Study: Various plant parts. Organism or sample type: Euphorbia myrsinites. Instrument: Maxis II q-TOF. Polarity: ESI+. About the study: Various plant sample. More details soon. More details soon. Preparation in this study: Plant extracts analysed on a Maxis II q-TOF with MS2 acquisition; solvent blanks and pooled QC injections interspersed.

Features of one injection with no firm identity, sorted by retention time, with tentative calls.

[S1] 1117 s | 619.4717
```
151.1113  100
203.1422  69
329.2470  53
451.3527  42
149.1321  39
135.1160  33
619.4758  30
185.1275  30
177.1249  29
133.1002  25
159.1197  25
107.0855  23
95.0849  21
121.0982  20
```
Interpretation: Low-mass fragments fit 151.1113 C10H15O+, 135.1160 C10H15+, 107.0855 C8H11+, 95.0849 C7H11+.

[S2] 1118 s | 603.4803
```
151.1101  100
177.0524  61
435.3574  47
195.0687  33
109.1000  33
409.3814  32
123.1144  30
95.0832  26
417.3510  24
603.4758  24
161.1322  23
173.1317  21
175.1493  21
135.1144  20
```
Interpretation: Low-mass fragments fit 173.1317 C13H17+, 109.1000 C8H13+.

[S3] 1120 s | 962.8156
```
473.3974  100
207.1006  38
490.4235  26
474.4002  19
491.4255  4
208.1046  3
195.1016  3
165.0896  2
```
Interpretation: Ion C62H108NO6+, likely [2M+NH4]+ of C31H52O3; structure open. This ion alone may not settle the call. Confidence 0.77.
Peak formulas, by exact mass: 207.1006 C12H15O3+; 473.3974 C31H53O3+; 490.4235 C31H56NO3+

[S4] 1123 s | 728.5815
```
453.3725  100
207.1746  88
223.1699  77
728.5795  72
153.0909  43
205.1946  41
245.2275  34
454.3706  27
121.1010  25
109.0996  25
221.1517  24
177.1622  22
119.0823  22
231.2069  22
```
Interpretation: Low-mass fragments fit 153.0909 C9H13O2+.

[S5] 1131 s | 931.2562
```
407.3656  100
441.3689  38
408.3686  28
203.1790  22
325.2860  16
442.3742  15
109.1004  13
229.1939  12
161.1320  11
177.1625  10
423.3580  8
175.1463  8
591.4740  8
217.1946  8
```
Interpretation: Low-mass fragments fit 109.1004 C8H13+.

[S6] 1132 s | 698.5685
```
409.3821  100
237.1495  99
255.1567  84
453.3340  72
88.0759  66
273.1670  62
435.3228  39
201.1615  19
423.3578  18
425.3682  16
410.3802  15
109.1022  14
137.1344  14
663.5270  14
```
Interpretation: Ion formula probably C44H76NO5+. Confidence 0.57.
Peak formulas, by exact mass: 237.1495 C17H19N+•; 255.1567 C14H23O4+; 273.1670 C14H25O5+; 409.3821 C30H49+; 423.3578 C30H47O+; 453.3340 C30H45O3+

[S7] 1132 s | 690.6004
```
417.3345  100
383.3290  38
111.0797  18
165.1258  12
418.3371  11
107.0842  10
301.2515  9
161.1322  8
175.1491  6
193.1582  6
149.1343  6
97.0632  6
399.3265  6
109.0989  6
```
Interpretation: Ion formula probably C43H80NO5+.
Peak formulas, by exact mass: 107.0842 C8H11+; 111.0797 C7H11O+; 165.1258 C11H17O+; 193.1582 C13H21O+; 301.2515 C21H33O+; 417.3345 C27H45O3+

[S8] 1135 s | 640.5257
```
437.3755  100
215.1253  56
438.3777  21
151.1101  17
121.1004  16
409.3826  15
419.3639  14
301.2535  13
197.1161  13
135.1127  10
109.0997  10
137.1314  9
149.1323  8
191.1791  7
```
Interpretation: Ion formula probably C41H70NO4+. This scan alone may not settle the call. Confidence 0.57.
Peak formulas, by exact mass: 137.1314 C10H17+; 151.1101 C10H15O+; 191.1791 C14H23+; 197.1161 C11H17O3+; 409.3826 C30H49+; 419.3639 C31H47+; 437.3755 C31H49O+

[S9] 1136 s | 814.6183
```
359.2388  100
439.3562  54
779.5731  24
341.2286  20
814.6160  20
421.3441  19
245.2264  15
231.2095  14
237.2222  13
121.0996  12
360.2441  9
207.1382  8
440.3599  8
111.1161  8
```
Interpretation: Low-mass fragments fit 111.1161 C8H15+.

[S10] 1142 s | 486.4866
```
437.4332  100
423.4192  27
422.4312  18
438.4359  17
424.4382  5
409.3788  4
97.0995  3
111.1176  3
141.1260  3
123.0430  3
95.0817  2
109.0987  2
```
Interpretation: Ion formula probably C30H64NO3+. Confidence 0.70.
Peak formulas, by exact mass: 422.4312 C28H56NO+; 423.4192 C28H55O2+; 437.4332 C29H57O2+
Possible structures for C30H60O3 [M+NH4]+ (probability): 21-hydroxytriacontanoic acid, CCCCCCCCCC(O)CCCCCCCCCCCCCCCCCCCC(=O)O (in silico) 0.04; methyl (5S)-5-hydroxynonacosanoate, CCCCCCCCCCCCCCCCCCCCCCCCC(O)CCCC(=O)OC 0.03; 5-hydroxytriacontanoic acid, CCCCCCCCCCCCCCCCCCCCCCCCCC(O)CCCC(=O)O 0.03; dodecyl 12-hydroxyoctadecanoate, CCCCCCCCCCCCOC(=O)CCCCCCCCCCC(O)CCCCCC 0.03; none of these 0.87

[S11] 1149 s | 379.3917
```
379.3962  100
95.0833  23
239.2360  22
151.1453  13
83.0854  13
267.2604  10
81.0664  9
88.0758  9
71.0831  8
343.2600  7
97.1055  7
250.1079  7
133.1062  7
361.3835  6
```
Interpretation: Low-mass fragments fit 88.0758 C4H10NO+, 83.0854 C6H11+.

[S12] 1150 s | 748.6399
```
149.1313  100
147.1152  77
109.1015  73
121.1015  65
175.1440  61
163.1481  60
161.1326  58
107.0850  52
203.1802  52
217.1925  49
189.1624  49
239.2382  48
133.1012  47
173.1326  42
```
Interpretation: Low-mass fragments fit 173.1326 C13H17+, 163.1481 C12H19+, 109.1015 C8H13+, 107.0850 C8H11+.

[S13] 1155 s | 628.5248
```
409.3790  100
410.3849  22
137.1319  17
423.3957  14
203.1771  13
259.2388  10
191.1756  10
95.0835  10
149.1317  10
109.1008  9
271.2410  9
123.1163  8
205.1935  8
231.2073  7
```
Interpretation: Ion C40H70NO4+, likely [M+NH4]+ of C40H66O4; structure open. This scan alone may not settle the call. Confidence 0.75.
Peak formulas, by exact mass: 109.1008 C8H13+; 123.1163 C9H15+; 137.1319 C10H17+; 205.1935 C15H25+; 271.2410 C20H31+; 409.3790 C30H49+; 423.3957 C31H51+

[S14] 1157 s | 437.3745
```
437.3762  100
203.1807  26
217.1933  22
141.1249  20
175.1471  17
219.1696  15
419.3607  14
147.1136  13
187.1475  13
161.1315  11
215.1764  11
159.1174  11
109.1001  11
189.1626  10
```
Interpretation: Low-mass fragments fit 109.1001 C8H13+.

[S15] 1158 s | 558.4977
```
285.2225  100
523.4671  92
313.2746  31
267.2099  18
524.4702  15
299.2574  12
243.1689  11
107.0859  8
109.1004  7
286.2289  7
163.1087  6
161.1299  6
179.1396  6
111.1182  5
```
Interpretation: Low-mass fragments fit 109.1004 C8H13+, 107.0859 C8H11+.
